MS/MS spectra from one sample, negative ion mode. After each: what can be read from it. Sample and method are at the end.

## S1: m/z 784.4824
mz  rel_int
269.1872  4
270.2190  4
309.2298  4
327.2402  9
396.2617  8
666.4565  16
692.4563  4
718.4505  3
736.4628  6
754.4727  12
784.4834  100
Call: Tentative composition C37H66N7O11-. (p = 0.81).
Annotated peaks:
  m/z 269.1872 C14H25N2O3-
  m/z 270.2190 C14H28N3O2-
  m/z 309.2298 C16H29N4O2-
  m/z 327.2402 C16H31N4O3-
  m/z 396.2617 C19H34N5O4-
  m/z 692.4563 C31H62N7O10- (C6H4O lost)
  m/z 718.4505 C36H60N7O8- (CH6O3 lost)
  m/z 736.4628 C36H62N7O9- (CH4O2 lost)
  m/z 754.4727 C36H64N7O10- (CH2O lost)
  m/z 784.4834 C37H66N7O11- (precursor)

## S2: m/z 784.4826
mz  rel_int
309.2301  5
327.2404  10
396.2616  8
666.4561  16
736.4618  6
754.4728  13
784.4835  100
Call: Tentative composition C37H66N7O11-. (p = 0.81).
Annotated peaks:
  m/z 309.2301 C16H29N4O2-
  m/z 327.2404 C16H31N4O3-
  m/z 736.4618 C36H62N7O9- (CH4O2 lost)
  m/z 754.4728 C36H64N7O10- (CH2O lost)
  m/z 784.4835 C37H66N7O11- (precursor)

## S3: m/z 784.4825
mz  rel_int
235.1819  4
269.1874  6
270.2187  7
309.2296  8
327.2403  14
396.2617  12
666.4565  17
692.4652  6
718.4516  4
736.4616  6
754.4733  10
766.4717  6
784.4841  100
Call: Tentative composition C37H66N7O11-. (p = 0.81).
Annotated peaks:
  m/z 235.1819 C14H23N2O-
  m/z 269.1874 C14H25N2O3-
  m/z 270.2187 C14H28N3O2-
  m/z 309.2296 C16H29N4O2-
  m/z 327.2403 C16H31N4O3-
  m/z 396.2617 C19H34N5O4-
  m/z 718.4516 C36H60N7O8- (CH6O3 lost)
  m/z 736.4616 C36H62N7O9- (CH4O2 lost)
  m/z 754.4733 C36H64N7O10- (CH2O lost)
  m/z 766.4717 C37H64N7O10- (H2O lost)
  m/z 784.4841 C37H66N7O11- (precursor)

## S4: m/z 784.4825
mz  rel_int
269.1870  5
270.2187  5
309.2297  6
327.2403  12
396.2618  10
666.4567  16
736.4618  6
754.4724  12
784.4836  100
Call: Tentative composition C37H66N7O11-. (p = 0.81).
Annotated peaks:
  m/z 269.1870 C14H25N2O3-
  m/z 270.2187 C14H28N3O2-
  m/z 309.2297 C16H29N4O2-
  m/z 327.2403 C16H31N4O3-
  m/z 396.2618 C19H34N5O4-
  m/z 736.4618 C36H62N7O9- (CH4O2 lost)
  m/z 754.4724 C36H64N7O10- (CH2O lost)
  m/z 784.4836 C37H66N7O11- (precursor)

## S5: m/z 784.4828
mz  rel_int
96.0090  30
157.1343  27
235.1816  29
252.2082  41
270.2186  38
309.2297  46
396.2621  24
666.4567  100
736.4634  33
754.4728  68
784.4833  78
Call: Tentative composition C37H66N7O11-. A better scan would help confirm this. (p = 0.79).
Annotated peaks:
  m/z 96.0090 C4H2NO2-
  m/z 157.1343 C8H17N2O-
  m/z 235.1816 C14H23N2O-
  m/z 252.2082 C14H26N3O-
  m/z 270.2186 C14H28N3O2-
  m/z 309.2297 C16H29N4O2-
  m/z 396.2621 C19H34N5O4-
  m/z 736.4634 C36H62N7O9- (CH4O2 lost)
  m/z 754.4728 C36H64N7O10- (CH2O lost)
  m/z 784.4833 C37H66N7O11- (precursor)

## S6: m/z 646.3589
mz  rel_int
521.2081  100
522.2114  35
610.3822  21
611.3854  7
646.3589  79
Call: The ion is C30H53ClN5O8-. A better scan would help confirm this. Much of the strong signal is not assigned to this ion.

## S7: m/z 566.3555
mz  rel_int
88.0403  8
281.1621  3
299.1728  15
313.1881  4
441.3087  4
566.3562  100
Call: By mass alone: 88.0403 C3H6NO2-. Formula: undetermined. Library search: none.

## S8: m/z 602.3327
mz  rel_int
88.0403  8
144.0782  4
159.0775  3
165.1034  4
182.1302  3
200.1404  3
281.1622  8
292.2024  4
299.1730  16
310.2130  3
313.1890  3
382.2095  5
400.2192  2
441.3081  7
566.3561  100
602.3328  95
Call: Ion C28H49ClN5O7-, likely [M+Cl]- of C28H49N5O7; structure open. (p = 0.73).
Chance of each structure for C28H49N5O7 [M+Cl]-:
  Isariin C, CCCCCCC1CC(=O)NCC(=O)NC(C(C)C)C(=O)NC(CC(C)C)C(=O)NC(C)C(=O)NC(C)C(=O)O1 (0.17)
  CCCCC(C)C1CC(=O)NCC(=O)NC(C(C)C)C(=O)NC(CC(C)C)C(=O)NC(C)C(=O)NC(C)C(=O)O1 (in silico) (0.03)
  none of these (0.80)
Annotated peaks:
  m/z 88.0403 C3H6NO2-
  m/z 144.0782 C5H10N3O2-
  m/z 281.1622 C13H21N4O3-
  m/z 292.2024 C16H26N3O2-
  m/z 299.1730 C13H23N4O4-
  m/z 382.2095 C17H28N5O5-
  m/z 441.3081 C22H41N4O5-
  m/z 566.3561 C28H48N5O7- (HCl lost)
  m/z 602.3328 C28H49ClN5O7- (precursor)

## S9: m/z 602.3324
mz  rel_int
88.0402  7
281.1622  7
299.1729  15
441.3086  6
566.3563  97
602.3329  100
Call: Ion C28H49ClN5O7-, likely [M+Cl]- of C28H49N5O7; structure open. (p = 0.72).
Chance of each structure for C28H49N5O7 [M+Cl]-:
  Isariin C, CCCCCCC1CC(=O)NCC(=O)NC(C(C)C)C(=O)NC(CC(C)C)C(=O)NC(C)C(=O)NC(C)C(=O)O1 (0.17)
  CCCCC(C)C1CC(=O)NCC(=O)NC(C(C)C)C(=O)NC(CC(C)C)C(=O)NC(C)C(=O)NC(C)C(=O)O1 (in silico) (0.03)
  none of these (0.80)
Annotated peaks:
  m/z 88.0402 C3H6NO2-
  m/z 281.1622 C13H21N4O3-
  m/z 299.1729 C13H23N4O4-
  m/z 441.3086 C22H41N4O5-
  m/z 566.3563 C28H48N5O7- (HCl lost)
  m/z 602.3329 C28H49ClN5O7- (precursor)

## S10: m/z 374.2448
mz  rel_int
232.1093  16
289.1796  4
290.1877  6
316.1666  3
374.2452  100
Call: [M-H]- of C21H33N3O3; best candidate, uncertain: CC(C)(C)C(=O)Nc1cc(NC(=O)C(C)(C)C)cc(NC(=O)C(C)(C)C)c1. Class: Benzene and substituted derivatives. (p = 0.65).
Chance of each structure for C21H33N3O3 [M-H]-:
  CC(C)(C)C(=O)Nc1cc(NC(=O)C(C)(C)C)cc(NC(=O)C(C)(C)C)c1 (0.65)
  CC(C)(C)C(=O)Nc1ccc(NC(=O)C(C)(C)C)c(NC(=O)C(C)(C)C)c1 (0.03)
  none of these (0.32)
Annotated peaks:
  m/z 232.1093 C12H14N3O2-
  m/z 289.1796 C16H23N3O2-•
  m/z 290.1877 C16H24N3O2- (C5H8O lost)
  m/z 316.1666 C17H22N3O3- (C4H10 lost)
  m/z 374.2452 C21H32N3O3- (precursor)

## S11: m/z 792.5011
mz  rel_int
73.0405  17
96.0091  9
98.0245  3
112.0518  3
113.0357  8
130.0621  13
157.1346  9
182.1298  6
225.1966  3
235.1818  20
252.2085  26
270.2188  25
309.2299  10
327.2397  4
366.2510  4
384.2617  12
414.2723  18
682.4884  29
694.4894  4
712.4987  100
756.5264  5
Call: Ion C37H71ClN7O9-, likely [M+Cl]- of C37H71N7O9; structure open. This ion alone may not settle the call. (p = 0.83).
Annotated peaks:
  m/z 73.0405 C2H5N2O-
  m/z 96.0091 C4H2NO2-
  m/z 113.0357 C4H5N2O2-
  m/z 130.0621 C4H8N3O2-
  m/z 157.1346 C8H17N2O-
  m/z 182.1298 C9H16N3O-
  m/z 235.1818 C14H23N2O-
  m/z 252.2085 C14H26N3O-
  m/z 270.2188 C14H28N3O2-
  m/z 309.2299 C16H29N4O2-
  m/z 327.2397 C16H31N4O3-
  m/z 384.2617 C18H34N5O4-
  m/z 414.2723 C19H36N5O5-
  m/z 756.5264 C37H70N7O9- (HCl lost)

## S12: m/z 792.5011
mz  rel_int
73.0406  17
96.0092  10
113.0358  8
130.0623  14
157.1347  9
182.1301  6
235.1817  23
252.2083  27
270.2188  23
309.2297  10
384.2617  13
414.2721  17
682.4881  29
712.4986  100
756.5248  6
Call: Ion C37H71ClN7O9-, likely [M+Cl]- of C37H71N7O9; structure open. This ion alone may not settle the call. (p = 0.83).
Annotated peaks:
  m/z 73.0406 C2H5N2O-
  m/z 96.0092 C4H2NO2-
  m/z 113.0358 C4H5N2O2-
  m/z 130.0623 C4H8N3O2-
  m/z 157.1347 C8H17N2O-
  m/z 182.1301 C9H16N3O-
  m/z 235.1817 C14H23N2O-
  m/z 252.2083 C14H26N3O-
  m/z 270.2188 C14H28N3O2-
  m/z 309.2297 C16H29N4O2-
  m/z 384.2617 C18H34N5O4-
  m/z 756.5248 C37H70N7O9- (HCl lost)

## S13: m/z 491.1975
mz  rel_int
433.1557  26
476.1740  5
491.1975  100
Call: Tentative composition C31H27N2O4-. (p = 0.78).
Annotated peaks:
  m/z 433.1557 C28H21N2O3- (C3H6O lost)
  m/z 476.1740 C30H24N2O4-•
  m/z 491.1975 C31H27N2O4- (precursor)

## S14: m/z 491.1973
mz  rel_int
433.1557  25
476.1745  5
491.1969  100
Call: Tentative composition C31H27N2O4-. (p = 0.78).
Annotated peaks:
  m/z 433.1557 C28H21N2O3- (C3H6O lost)
  m/z 476.1745 C30H24N2O4-•
  m/z 491.1969 C31H27N2O4- (precursor)

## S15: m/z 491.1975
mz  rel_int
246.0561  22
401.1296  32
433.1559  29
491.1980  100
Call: Tentative composition C31H27N2O4-. (p = 0.54).
Annotated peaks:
  m/z 401.1296 C27H17N2O2- (C4H10O2 lost)
  m/z 433.1559 C28H21N2O3- (C3H6O lost)
  m/z 491.1980 C31H27N2O4- (precursor)

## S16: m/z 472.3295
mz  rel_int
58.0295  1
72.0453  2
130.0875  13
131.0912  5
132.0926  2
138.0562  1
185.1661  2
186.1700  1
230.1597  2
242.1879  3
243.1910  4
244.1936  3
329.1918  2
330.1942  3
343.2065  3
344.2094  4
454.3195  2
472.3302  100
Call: Mass differences fit H2O to 454.3195. By mass alone: 138.0562 C7H8NO2-, 130.0875 C6H12NO2-, 72.0453 C3H6NO-, 58.0295 C2H4NO-. Formula: undetermined. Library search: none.

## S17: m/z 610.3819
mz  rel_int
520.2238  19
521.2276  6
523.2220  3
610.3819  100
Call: The ion is C30H52N5O8-. A better scan would help confirm this.

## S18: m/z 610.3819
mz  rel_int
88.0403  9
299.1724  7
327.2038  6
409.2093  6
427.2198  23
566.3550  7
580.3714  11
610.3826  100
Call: Ion C30H52N5O8-, likely [M-H]- of C30H53N5O8; structure open. A better scan would help confirm this. (p = 0.76).
Annotated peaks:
  m/z 88.0403 C3H6NO2-
  m/z 299.1724 C13H23N4O4-
  m/z 327.2038 C15H27N4O4-
  m/z 409.2093 C19H29N4O6-
  m/z 427.2198 C19H31N4O7-
  m/z 566.3550 C28H48N5O7- (C2H4O lost)
  m/z 580.3714 C29H50N5O7- (CH2O lost)
  m/z 610.3826 C30H52N5O8- (precursor)

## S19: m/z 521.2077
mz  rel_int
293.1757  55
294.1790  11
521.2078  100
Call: The ion is C32H29N2O5-. A better scan would help confirm this.

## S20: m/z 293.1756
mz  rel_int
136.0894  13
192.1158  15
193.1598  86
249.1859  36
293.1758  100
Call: Ion C17H25O4-, likely [M-H]- of C17H26O4; structure open. (p = 0.82).
Annotated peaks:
  m/z 136.0894 C9H12O-•
  m/z 192.1158 C12H16O2-•
  m/z 193.1598 C13H21O-
  m/z 249.1859 C16H25O2- (CO2 lost)
  m/z 293.1758 C17H25O4- (precursor)

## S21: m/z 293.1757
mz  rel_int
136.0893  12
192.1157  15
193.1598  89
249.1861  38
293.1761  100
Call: Ion C17H25O4-, likely [M-H]- of C17H26O4; structure open. (p = 0.82).
Annotated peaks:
  m/z 136.0893 C9H12O-•
  m/z 192.1157 C12H16O2-•
  m/z 193.1598 C13H21O-
  m/z 249.1861 C16H25O2- (CO2 lost)
  m/z 293.1761 C17H25O4- (precursor)

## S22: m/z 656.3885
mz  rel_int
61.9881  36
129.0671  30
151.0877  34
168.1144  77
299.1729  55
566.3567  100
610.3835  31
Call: Tentative composition C31H54N5O10-. This ion alone may not settle the call. (p = 0.84).
Annotated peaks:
  m/z 129.0671 C5H9N2O2-
  m/z 151.0877 C8H11N2O-
  m/z 168.1144 C8H14N3O-
  m/z 299.1729 C13H23N4O4-
  m/z 566.3567 C28H48N5O7- (C3H6O3 lost)
  m/z 610.3835 C30H52N5O8- (CH2O2 lost)
